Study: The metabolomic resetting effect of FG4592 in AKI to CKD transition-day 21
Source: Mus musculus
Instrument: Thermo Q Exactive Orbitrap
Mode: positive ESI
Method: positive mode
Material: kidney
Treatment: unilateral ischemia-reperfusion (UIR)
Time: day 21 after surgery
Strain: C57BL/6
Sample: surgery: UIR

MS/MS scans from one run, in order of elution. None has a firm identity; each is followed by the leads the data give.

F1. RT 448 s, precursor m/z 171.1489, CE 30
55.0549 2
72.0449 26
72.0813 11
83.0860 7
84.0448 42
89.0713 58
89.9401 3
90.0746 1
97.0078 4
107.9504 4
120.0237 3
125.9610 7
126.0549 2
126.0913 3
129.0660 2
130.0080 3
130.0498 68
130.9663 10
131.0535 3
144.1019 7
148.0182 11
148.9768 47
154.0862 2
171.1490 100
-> Tentative composition C9H19N2O+.

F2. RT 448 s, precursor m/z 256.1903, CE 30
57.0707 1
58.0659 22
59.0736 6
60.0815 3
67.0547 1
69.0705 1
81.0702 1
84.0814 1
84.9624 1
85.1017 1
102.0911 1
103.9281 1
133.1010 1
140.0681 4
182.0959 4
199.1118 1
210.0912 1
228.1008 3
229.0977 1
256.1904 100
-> Tentative composition C14H26NO3+. The call may need more than this one scan. Confidence 0.75.

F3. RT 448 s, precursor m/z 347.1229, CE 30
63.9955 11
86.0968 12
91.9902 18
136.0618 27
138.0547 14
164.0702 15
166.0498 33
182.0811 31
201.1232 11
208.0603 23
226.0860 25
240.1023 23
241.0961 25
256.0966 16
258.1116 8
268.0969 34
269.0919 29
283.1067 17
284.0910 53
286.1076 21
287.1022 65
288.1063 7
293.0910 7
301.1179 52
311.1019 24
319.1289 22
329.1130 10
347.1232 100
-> Ion C17H19N2O6+, likely [M+H]+ of C17H18N2O6; structure open. Confidence 0.78.

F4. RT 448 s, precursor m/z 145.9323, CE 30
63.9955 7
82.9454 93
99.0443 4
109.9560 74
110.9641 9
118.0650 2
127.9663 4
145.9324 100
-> Ion C2H3Cl3N+, likely [M+H]+ of C2H2Cl3N; structure open. Confidence 0.86.
Possible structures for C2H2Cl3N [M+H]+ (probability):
  49% 2,2-dichloroethanimidoyl chloride, N=C(Cl)C(Cl)Cl
  10% N-(dichloromethyl)methanimidoyl chloride, ClC=NC(Cl)Cl
  5% 2,2,2-trichloroethanimine, N=CC(Cl)(Cl)Cl
  36% something else

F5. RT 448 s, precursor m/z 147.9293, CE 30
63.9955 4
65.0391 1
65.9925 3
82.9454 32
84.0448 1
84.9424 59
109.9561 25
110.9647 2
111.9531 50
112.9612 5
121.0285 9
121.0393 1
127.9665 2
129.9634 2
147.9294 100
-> Tentative composition C2H3Cl3N+. What was isolated is the M+2 isotope of that ion.

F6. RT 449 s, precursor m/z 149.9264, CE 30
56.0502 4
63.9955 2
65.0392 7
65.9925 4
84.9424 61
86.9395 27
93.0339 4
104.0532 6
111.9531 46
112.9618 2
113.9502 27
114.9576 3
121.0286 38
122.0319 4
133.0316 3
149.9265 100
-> Likely inorganic or metal-containing ion. A better scan would help confirm this. Confidence 0.78.

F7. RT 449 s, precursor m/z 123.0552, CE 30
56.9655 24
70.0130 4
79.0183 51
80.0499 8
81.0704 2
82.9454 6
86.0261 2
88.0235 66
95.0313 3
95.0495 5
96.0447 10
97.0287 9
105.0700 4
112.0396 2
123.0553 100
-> Ion C6H7N2O+, likely [M+H]+ of C6H6N2O; structure open.

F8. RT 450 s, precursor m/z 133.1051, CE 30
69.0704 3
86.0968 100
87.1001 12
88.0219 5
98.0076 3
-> Ion C6H14NO2+, likely [M+H]+ of C6H13NO2; structure open. Class: Carboxylic acids and derivatives. What was isolated is the M+1 isotope of that ion. Confidence 0.93.

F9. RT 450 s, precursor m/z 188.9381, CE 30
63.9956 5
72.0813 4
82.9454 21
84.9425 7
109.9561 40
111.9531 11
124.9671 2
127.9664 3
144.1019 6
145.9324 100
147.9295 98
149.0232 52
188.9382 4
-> Likely inorganic or metal-containing ion. Confidence 0.80.

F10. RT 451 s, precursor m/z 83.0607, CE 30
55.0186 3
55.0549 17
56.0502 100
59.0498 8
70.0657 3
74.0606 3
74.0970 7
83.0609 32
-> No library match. Formula: undetermined. Precursor loses HCN to 56.0502.

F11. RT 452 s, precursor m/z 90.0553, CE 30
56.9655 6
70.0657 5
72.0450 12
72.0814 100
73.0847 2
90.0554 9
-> Ion formula C3H8NO2+; adduct and structure open. Much of the strong signal is not assigned to this ion.

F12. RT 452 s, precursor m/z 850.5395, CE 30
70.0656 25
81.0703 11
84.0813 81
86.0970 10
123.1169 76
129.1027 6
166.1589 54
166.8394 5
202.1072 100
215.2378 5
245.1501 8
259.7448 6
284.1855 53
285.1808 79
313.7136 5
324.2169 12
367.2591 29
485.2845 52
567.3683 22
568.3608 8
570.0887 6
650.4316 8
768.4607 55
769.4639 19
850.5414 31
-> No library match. Formula: undetermined. By mass alone: 166.1589 C11H20N+, 123.1169 C9H15+, 84.0813 C5H10N+, 81.0703 C6H9+, 70.0656 C4H8N+. Often a marker: 84.0813 (lysine or pipecolate immonium), 70.0656 (proline immonium); isomers are possible.

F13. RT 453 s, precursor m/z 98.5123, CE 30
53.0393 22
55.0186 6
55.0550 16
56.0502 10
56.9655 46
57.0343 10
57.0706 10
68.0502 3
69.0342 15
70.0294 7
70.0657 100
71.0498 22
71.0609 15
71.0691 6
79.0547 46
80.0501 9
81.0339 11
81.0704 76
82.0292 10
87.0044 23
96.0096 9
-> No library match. Formula: undetermined. The spectrum may be mixed.

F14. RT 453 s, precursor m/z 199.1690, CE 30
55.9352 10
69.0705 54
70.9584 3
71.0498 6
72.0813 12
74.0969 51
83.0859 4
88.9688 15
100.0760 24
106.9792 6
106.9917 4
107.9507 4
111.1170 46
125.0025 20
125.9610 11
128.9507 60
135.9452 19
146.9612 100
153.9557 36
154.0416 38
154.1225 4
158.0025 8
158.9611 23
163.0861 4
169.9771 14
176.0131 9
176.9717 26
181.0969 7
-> Ion formula C12H23O2+; adduct and structure open. Much of the strong signal is not assigned to this ion. The spectrum may be mixed.

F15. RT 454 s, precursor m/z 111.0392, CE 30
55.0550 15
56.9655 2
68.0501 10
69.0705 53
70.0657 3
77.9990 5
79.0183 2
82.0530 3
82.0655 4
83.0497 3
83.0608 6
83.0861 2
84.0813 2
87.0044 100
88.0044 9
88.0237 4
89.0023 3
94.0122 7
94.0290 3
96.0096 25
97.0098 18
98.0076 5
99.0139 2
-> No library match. Formula: undetermined. The spectrum may be mixed.

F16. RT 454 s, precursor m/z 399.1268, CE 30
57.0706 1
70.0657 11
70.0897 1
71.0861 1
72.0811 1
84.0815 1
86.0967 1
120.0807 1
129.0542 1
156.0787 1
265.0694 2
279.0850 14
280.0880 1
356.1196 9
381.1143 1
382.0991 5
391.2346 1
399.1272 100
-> [M+Na]+ of C17H20N4O6; best candidate, uncertain: Riboflavin, Cc1cc2nc3c(=O)[nH]c(=O)nc-3n(CC(O)C(O)C(O)CO)c2cc1C. Class: Pteridines and derivatives. Confidence 0.66.
Possible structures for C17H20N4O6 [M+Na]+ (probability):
  66% Riboflavin, Cc1cc2nc3c(=O)[nH]c(=O)nc-3n(CC(O)C(O)C(O)CO)c2cc1C
  11% Cc1cc2nc(-c3nnco3)c(=O)n(CC(O)C(O)C(O)CO)c2cc1C
  10% Cc1cc(CC(O)C(O)C(O)CO)c2nc3[nH]c(=O)[nH]c(=O)c3nc2c1C
  13% something else

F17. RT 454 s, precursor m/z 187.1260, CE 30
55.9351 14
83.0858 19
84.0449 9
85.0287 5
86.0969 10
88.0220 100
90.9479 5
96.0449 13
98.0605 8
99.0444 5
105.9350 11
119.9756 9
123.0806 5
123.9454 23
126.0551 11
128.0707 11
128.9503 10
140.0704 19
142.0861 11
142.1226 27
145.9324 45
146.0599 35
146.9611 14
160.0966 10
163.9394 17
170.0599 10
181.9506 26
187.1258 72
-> Tentative composition C9H19N2S+. The call may need more than this one scan. Much of the strong signal is not assigned to this ion.

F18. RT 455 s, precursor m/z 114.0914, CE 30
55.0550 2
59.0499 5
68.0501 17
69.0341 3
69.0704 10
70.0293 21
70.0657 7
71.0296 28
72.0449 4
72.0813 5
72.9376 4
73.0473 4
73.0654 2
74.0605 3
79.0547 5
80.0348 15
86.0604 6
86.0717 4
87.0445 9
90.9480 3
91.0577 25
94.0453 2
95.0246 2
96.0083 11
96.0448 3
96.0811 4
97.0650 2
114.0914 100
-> Ion C6H12NO+, likely [M+H]+ of C6H11NO; structure open. The spectrum may be mixed.

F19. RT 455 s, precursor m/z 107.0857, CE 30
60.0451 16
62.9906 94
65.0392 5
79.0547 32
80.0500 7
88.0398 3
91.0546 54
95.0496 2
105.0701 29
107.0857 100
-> Ion formula C8H11+; adduct and structure open.
